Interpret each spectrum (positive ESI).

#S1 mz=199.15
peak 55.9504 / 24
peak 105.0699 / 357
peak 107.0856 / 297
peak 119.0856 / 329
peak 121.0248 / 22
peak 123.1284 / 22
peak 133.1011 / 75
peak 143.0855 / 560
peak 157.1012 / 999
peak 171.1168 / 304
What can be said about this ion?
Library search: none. Formula: undetermined. Small ions: 171.1168 C13H15+, 157.1012 C12H13+, 143.0855 C11H11+, 133.1011 C10H13+, 119.0856 C9H11+, 107.0856 C8H11+, 105.0699 C8H9+. Retention 1206 s.

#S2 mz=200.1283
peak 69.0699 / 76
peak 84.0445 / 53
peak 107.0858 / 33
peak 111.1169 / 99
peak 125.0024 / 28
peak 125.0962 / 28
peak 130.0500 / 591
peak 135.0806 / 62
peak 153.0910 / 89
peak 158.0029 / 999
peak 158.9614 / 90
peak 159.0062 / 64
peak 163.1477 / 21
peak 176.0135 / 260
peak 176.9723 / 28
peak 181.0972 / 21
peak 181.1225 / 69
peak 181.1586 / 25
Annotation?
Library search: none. Formula: undetermined. Small ions: 153.0910 C9H13O2+, 130.0500 C5H8NO3+, 111.1169 C8H15+, 84.0445 C4H6NO+, 69.0699 C5H9+. Retention 696 s.

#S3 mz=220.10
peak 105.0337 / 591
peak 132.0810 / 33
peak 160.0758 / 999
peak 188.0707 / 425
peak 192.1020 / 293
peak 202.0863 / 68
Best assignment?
Reads as calcium adduct ion (CaC11H18NO+). Retention 417 s.

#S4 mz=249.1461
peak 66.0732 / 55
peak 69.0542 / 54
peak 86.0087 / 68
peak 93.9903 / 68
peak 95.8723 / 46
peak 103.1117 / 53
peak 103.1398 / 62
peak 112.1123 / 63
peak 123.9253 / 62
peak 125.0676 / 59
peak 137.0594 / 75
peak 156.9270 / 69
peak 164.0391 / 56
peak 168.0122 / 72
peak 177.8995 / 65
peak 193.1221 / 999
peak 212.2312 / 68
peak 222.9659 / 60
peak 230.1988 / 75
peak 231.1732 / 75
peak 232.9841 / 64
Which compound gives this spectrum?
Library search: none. Formula: undetermined. Small ions: 112.1123 C7H14N+, 103.1117 C6H15O+. Retention 801 s.

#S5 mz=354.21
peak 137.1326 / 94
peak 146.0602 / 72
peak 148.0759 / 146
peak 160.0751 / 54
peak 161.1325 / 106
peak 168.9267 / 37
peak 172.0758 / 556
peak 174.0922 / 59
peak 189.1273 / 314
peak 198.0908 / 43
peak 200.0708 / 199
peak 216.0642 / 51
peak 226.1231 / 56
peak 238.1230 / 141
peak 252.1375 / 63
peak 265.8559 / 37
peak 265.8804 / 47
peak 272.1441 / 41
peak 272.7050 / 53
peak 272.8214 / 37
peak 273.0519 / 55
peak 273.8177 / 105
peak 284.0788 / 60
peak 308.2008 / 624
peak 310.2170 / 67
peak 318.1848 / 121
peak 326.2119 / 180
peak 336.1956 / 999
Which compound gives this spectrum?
Reads as calcium adduct ion (CaC18H35N2Cl+). Retention 1387 s.

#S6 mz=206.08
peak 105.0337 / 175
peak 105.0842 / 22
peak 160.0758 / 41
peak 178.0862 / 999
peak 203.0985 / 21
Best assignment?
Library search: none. Formula: undetermined. Retention 504 s.

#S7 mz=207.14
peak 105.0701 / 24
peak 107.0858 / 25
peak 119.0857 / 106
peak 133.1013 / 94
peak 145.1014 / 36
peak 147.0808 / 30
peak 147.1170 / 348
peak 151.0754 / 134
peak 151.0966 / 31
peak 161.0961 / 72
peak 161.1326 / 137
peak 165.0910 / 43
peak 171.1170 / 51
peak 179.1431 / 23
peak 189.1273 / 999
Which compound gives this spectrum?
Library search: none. Formula: undetermined. Small ions: 161.1326 C12H17+, 147.1170 C11H15+, 133.1013 C10H13+, 119.0857 C9H11+. Retention 896 s.

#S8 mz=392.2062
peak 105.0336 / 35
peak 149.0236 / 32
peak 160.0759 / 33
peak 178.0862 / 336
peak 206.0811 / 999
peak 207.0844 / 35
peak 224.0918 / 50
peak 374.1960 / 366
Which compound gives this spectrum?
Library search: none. Formula: undetermined. Retention 1169 s.

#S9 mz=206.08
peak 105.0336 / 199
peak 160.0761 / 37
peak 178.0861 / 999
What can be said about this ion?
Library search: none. Formula: undetermined. Retention 601 s.

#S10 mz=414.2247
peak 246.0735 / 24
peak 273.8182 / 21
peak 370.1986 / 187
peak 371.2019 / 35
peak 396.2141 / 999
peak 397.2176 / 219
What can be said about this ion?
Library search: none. Formula: undetermined. Retention 1358 s.

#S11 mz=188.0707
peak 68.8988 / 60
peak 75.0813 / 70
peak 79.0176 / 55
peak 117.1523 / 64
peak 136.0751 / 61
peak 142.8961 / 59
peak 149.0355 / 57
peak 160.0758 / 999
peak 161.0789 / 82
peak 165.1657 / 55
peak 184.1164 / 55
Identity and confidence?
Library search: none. Formula: undetermined. Small ions: 79.0176 C5H3O+. Retention 1240 s.

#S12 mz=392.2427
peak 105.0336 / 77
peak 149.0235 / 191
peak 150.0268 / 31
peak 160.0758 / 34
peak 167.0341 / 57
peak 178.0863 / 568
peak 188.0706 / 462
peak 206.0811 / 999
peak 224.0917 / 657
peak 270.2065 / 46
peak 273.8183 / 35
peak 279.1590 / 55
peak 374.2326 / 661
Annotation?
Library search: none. Formula: undetermined. Retention 1351 s.

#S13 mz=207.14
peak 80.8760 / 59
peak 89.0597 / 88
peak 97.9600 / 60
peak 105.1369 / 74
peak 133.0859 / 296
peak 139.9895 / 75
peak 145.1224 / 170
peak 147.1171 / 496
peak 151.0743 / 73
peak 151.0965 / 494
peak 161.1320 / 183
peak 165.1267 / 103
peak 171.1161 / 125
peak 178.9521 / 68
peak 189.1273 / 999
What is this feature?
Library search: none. Formula: undetermined. Small ions: 147.1171 C11H15+, 145.1224 C8H17O2+, 89.0597 C4H9O2+. Retention 987 s.

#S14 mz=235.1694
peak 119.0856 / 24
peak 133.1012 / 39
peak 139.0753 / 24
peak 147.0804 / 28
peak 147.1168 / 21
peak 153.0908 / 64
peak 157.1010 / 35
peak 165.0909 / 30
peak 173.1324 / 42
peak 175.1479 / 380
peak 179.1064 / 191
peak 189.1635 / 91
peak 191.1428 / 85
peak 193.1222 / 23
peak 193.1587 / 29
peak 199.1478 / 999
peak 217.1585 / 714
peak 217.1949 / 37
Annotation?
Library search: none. Formula: undetermined. Small ions: 153.0908 C9H13O2+. Retention 1192 s.

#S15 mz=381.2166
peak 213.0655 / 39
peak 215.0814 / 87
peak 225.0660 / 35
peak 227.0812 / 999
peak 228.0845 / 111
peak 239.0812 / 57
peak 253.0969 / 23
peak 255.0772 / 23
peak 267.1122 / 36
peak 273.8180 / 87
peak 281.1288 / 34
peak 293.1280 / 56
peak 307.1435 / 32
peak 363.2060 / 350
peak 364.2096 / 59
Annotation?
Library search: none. Formula: undetermined. Retention 1188 s.

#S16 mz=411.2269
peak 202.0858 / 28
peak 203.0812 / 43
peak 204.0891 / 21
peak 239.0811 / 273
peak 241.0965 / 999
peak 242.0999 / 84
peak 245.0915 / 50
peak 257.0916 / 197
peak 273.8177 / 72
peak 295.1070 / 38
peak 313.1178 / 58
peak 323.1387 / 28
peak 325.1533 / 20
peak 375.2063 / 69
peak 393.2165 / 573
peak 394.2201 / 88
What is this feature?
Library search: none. Formula: undetermined. Retention 1071 s.

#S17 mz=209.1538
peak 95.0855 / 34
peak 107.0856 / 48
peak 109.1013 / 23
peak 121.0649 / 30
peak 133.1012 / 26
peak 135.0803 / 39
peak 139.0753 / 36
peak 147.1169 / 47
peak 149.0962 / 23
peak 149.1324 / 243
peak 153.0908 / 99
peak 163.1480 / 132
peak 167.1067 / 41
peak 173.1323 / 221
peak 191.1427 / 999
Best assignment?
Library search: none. Formula: undetermined. Small ions: 163.1480 C12H19+, 153.0908 C9H13O2+, 149.1324 C11H17+. Retention 939 s.

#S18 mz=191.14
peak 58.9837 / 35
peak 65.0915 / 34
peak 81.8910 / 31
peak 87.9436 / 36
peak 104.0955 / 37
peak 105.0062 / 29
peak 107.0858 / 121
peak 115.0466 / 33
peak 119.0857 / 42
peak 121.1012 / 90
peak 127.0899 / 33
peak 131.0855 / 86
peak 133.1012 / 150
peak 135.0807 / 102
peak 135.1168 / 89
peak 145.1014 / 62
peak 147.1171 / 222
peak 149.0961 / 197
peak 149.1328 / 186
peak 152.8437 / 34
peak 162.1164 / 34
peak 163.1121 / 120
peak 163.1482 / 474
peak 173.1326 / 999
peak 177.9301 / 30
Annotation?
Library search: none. Formula: undetermined. Small ions: 149.1328 C11H17+, 147.1171 C11H15+, 145.1014 C11H13+, 135.1168 C10H15+, 133.1012 C10H13+, 131.0855 C10H11+, 121.1012 C9H13+. Retention 940 s.

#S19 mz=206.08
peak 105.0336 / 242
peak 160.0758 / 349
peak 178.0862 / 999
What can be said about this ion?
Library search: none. Formula: undetermined. Retention 1342 s.

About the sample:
Study organism: Bacteria
Acquired on: LTQ Orbitrap
Material: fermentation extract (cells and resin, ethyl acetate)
Method: LTQ Orbitrap positive mode
Medium: ISP-2 broth with sea salt
Strain: isolate KP022
Title: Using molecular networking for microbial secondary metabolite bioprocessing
